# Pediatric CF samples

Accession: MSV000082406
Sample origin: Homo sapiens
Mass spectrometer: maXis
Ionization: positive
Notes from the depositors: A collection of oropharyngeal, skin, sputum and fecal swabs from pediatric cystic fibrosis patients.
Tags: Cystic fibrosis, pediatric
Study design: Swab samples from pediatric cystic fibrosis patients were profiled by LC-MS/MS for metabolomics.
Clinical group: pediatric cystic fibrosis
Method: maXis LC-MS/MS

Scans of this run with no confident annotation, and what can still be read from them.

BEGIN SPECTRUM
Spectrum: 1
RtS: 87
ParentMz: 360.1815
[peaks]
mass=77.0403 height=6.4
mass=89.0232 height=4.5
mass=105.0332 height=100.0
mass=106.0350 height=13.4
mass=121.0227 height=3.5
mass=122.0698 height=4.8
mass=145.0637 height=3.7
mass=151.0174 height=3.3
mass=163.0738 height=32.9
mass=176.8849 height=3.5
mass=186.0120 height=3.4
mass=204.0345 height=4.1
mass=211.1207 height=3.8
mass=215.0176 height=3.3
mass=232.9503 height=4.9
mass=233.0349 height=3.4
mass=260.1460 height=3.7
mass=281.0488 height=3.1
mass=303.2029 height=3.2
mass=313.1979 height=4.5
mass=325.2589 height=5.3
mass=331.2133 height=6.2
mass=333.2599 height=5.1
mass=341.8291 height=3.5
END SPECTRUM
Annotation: Ion formula probably C20H26NO5+. This scan alone may not settle the call.
Peak assignments: 105.0332 = C7H5O+; 89.0232 = C3H5O3+

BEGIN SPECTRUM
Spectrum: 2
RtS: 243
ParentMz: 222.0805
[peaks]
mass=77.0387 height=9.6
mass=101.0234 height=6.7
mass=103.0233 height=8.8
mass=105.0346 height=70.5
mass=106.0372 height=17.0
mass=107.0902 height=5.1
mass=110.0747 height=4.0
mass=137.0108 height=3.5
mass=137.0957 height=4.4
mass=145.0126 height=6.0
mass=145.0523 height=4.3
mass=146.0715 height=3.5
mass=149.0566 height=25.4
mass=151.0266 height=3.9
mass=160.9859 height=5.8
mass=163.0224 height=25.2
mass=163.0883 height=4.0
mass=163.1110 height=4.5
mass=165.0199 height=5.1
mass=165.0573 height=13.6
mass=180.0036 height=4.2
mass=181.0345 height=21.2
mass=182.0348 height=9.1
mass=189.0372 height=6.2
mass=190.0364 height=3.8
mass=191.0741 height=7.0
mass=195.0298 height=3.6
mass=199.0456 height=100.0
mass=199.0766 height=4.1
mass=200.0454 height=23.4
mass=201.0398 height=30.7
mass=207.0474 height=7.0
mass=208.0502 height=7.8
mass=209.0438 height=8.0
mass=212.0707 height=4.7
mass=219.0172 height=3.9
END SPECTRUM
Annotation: Fragments with one fitting formula: 101.0234 C4H5O3+, 77.0387 C6H5+.

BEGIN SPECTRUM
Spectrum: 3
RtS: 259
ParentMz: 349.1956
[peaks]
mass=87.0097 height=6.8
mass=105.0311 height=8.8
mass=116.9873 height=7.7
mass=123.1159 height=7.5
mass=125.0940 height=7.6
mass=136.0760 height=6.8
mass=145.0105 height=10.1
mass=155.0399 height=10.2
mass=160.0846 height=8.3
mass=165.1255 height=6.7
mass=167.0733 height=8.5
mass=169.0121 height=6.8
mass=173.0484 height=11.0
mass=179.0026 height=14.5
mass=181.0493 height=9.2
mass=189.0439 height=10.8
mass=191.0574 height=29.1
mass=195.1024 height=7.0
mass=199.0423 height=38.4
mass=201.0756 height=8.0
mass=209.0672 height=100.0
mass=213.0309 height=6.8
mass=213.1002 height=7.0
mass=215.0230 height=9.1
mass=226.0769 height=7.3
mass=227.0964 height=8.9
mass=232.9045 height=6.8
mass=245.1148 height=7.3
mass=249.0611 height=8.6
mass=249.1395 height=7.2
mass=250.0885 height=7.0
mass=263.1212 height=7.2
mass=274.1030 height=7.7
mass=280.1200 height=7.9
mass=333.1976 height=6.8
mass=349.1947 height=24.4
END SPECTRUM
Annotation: Fragments with one fitting formula: 136.0760 C8H10NO+, 123.1159 C9H15+.

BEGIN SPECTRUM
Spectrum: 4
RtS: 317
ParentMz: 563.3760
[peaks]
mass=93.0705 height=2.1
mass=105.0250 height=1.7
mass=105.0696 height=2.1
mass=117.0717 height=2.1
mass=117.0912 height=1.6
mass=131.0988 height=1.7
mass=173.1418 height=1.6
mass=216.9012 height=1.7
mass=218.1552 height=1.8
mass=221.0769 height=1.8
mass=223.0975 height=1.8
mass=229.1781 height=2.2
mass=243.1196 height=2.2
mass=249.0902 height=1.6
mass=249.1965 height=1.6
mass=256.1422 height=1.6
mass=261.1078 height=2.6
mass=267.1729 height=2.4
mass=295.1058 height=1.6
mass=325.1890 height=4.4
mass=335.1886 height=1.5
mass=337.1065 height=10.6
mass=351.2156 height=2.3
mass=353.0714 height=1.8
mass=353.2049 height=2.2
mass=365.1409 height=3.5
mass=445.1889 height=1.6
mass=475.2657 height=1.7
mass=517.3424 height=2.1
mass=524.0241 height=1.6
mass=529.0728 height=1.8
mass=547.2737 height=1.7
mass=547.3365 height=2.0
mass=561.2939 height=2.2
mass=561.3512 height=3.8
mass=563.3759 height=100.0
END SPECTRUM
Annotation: Fragments with one fitting formula: 117.0912 C6H13O2+, 105.0696 C8H9+.

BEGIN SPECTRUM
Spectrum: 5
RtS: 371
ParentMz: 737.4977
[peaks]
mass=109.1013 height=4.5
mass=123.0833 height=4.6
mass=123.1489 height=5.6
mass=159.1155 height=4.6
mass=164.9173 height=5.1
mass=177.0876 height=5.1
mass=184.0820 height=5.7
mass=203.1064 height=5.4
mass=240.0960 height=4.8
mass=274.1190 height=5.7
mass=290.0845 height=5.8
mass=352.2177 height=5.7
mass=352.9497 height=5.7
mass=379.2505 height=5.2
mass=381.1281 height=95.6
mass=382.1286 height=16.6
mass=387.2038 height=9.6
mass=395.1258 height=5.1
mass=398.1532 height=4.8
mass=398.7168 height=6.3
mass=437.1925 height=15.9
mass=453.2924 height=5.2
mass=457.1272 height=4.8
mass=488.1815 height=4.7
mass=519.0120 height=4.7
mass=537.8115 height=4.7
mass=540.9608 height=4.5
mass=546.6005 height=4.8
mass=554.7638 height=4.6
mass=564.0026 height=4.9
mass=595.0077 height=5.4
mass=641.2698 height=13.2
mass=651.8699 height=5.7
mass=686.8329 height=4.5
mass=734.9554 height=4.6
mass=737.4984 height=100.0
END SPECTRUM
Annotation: Ion formula probably C36H74NaO13+. This ion alone may not settle the call.

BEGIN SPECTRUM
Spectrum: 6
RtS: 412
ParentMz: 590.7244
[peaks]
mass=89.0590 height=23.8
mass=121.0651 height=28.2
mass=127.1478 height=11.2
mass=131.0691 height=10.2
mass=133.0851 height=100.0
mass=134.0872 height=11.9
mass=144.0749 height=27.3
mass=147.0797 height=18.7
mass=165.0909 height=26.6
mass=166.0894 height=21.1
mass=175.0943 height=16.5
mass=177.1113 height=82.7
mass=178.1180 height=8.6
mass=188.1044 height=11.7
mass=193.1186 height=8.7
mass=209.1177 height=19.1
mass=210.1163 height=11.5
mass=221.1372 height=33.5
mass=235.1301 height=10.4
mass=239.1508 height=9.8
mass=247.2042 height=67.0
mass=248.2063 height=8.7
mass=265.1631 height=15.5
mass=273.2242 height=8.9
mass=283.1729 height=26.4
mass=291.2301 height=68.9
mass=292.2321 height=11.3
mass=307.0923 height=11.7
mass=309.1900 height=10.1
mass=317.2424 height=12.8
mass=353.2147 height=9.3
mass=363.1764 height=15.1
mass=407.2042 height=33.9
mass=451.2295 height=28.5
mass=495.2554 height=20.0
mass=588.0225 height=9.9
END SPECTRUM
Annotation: Fragments with one fitting formula: 127.1478 C9H19+, 121.0651 C8H9O+, 89.0590 C4H9O2+.

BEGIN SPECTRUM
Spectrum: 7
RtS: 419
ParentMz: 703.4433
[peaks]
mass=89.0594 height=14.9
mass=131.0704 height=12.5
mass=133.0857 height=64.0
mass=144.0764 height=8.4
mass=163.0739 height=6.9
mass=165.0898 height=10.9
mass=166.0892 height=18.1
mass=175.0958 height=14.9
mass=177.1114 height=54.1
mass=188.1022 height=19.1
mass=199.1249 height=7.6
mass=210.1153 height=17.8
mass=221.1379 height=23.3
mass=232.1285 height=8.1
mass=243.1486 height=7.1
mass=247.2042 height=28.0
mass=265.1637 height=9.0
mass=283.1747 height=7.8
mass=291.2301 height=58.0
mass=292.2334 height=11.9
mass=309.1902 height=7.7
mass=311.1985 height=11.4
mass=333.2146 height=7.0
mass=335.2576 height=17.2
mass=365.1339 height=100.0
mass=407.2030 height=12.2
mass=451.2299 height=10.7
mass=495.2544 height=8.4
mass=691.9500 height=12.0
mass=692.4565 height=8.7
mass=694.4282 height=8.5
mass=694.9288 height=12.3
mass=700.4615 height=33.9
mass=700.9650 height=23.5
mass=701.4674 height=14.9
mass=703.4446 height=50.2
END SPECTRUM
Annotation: Fragments with one fitting formula: 133.0857 C6H13O3+, 131.0704 C6H11O3+, 89.0594 C4H9O2+.

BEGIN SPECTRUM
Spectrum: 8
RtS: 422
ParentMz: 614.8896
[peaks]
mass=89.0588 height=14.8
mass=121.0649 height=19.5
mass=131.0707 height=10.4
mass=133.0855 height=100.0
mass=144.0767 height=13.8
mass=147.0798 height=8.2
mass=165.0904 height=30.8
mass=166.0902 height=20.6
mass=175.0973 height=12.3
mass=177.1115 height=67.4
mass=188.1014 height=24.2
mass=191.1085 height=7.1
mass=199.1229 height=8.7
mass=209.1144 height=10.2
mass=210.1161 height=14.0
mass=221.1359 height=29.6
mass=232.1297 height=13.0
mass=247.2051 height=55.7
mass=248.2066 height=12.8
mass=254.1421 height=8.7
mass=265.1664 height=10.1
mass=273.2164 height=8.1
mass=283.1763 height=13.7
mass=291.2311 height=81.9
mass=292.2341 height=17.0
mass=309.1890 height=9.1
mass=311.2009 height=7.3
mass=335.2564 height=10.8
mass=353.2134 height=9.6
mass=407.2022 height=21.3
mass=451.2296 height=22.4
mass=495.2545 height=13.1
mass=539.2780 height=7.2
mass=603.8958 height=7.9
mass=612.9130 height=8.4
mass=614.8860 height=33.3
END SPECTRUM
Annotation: Fragments with one fitting formula: 133.0855 C6H13O3+, 131.0707 C6H11O3+, 121.0649 C8H9O+, 89.0588 C4H9O2+.

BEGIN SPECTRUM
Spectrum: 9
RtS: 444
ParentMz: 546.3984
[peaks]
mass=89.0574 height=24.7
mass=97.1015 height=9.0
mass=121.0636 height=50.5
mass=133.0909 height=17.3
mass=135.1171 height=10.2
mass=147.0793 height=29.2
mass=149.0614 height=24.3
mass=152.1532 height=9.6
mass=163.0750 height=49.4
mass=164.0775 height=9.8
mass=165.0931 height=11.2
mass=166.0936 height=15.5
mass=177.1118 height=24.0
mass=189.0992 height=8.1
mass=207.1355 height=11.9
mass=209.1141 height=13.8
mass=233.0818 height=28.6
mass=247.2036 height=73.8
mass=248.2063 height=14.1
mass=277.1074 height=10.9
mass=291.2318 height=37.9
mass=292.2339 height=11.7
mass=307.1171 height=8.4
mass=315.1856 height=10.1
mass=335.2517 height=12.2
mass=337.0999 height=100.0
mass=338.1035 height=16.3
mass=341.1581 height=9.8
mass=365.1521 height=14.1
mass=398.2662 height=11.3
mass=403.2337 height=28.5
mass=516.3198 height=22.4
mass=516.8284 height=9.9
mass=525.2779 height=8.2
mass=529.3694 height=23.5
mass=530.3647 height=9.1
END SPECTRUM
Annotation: Likely formula C29H52O8 ([M+NH4]+, ion C29H56NO8+).

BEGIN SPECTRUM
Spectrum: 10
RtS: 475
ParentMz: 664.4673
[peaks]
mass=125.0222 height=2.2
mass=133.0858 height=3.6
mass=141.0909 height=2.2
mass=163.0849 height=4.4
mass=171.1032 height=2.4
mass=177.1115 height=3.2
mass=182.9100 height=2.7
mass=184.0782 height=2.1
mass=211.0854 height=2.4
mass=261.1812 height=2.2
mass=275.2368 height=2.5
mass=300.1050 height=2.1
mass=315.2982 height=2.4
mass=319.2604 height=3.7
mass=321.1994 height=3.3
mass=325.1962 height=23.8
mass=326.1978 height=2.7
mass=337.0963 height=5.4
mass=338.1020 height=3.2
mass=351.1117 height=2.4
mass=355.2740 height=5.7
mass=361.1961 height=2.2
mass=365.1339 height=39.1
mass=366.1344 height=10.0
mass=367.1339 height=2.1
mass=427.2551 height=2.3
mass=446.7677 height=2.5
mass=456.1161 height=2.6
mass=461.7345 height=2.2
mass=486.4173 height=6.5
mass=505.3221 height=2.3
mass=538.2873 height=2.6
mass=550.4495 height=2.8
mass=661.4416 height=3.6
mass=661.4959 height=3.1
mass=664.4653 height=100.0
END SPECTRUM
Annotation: Fragments with one fitting formula: 141.0909 C8H13O2+, 133.0858 C6H13O3+.

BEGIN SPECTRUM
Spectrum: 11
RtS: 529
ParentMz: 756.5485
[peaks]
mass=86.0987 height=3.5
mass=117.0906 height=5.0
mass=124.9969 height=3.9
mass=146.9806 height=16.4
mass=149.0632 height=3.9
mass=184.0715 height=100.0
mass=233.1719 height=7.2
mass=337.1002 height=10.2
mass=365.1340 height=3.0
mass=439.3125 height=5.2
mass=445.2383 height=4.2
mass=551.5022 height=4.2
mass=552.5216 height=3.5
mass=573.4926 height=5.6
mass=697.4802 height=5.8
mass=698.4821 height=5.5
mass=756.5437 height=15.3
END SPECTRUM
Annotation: Ion formula probably C42H79NO8P+. Likely class: Glycerophospholipids.
Peak assignments: 756.5437 = C42H79NO8P+ (precursor); 697.4802 = C39H70O8P+ loss of C3H9N; 551.5022 = C35H67O4+; 184.0715 = C9H12O4+•; 117.0906 = C6H13O2+

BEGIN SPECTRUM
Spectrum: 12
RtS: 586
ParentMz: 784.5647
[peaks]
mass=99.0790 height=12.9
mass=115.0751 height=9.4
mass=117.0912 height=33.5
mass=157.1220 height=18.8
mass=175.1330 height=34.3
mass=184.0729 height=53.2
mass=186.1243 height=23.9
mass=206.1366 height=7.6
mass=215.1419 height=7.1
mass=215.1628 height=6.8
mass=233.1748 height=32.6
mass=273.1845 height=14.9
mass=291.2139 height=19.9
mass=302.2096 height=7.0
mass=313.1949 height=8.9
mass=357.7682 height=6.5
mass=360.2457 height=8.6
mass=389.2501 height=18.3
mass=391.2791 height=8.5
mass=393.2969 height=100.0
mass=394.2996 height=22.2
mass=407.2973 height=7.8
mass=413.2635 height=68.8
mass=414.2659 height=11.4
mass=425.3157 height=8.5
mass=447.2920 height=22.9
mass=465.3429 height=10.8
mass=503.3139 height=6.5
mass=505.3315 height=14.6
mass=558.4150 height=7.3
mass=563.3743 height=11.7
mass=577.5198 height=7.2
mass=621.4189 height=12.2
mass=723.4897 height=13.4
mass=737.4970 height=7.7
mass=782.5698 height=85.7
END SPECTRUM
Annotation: Fragments with one fitting formula: 157.1220 C9H17O2+, 117.0912 C6H13O2+, 115.0751 C6H11O2+.

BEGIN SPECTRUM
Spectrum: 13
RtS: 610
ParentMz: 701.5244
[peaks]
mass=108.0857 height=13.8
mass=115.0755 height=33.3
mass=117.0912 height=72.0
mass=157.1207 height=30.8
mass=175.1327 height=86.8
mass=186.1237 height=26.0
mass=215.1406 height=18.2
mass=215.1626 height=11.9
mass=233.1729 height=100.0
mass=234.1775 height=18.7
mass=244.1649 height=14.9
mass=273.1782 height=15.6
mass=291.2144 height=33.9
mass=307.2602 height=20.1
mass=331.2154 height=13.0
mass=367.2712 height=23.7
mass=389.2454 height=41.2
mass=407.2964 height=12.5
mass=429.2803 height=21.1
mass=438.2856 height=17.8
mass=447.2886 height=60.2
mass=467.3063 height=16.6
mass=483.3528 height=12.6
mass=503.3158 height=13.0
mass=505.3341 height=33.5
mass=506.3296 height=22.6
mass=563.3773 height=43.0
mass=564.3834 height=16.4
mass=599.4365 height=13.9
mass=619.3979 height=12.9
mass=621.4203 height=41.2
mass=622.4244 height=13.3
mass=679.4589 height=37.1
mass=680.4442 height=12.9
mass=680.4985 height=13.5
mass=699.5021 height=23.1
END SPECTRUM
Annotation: Fragments with one fitting formula: 117.0912 C6H13O2+, 115.0755 C6H11O2+.

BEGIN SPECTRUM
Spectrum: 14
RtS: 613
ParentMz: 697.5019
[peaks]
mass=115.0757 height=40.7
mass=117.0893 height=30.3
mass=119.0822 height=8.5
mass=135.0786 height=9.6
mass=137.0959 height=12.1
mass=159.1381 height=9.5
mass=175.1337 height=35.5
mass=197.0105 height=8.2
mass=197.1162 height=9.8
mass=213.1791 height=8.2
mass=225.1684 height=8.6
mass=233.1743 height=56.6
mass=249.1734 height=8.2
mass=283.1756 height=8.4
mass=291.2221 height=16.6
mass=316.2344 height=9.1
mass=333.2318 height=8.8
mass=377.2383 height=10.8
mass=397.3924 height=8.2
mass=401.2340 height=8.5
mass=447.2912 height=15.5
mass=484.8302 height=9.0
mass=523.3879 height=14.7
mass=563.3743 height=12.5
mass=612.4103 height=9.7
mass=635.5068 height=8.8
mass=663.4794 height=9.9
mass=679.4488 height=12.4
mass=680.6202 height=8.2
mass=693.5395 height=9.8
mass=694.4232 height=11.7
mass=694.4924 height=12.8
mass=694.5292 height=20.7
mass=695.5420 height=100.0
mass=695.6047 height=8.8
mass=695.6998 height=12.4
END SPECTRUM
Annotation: Fragments with one fitting formula: 159.1381 C9H19O2+, 137.0959 C9H13O+, 115.0757 C6H11O2+.

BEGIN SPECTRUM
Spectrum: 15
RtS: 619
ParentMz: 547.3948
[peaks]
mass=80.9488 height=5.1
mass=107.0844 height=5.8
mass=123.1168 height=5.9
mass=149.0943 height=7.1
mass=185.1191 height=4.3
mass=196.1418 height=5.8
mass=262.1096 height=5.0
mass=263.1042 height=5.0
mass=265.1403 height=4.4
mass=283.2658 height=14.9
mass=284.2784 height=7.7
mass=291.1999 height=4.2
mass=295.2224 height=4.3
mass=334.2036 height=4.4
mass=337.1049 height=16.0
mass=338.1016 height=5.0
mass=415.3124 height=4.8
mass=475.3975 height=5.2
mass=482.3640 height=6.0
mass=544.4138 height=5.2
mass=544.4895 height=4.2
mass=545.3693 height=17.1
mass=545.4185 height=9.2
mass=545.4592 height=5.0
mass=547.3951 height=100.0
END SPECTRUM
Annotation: Fragments with one fitting formula: 123.1168 C9H15+, 107.0844 C8H11+.

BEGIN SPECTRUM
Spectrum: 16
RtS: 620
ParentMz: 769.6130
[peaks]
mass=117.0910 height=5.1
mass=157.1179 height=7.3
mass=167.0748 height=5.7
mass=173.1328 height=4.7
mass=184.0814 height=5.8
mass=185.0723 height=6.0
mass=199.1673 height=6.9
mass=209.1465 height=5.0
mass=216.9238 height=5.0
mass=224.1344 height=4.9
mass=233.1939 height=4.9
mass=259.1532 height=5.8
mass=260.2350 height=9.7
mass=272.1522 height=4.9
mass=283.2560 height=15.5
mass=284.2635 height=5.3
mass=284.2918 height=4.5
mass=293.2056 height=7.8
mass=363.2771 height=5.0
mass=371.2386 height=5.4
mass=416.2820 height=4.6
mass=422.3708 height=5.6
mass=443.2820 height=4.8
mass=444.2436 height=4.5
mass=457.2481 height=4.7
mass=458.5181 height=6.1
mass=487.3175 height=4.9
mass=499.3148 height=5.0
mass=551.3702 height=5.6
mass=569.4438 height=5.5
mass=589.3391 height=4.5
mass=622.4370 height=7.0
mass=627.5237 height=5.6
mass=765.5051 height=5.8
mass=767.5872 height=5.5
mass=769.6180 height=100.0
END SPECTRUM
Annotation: Ion formula probably C43H86NaO9+. This ion alone may not settle the call.
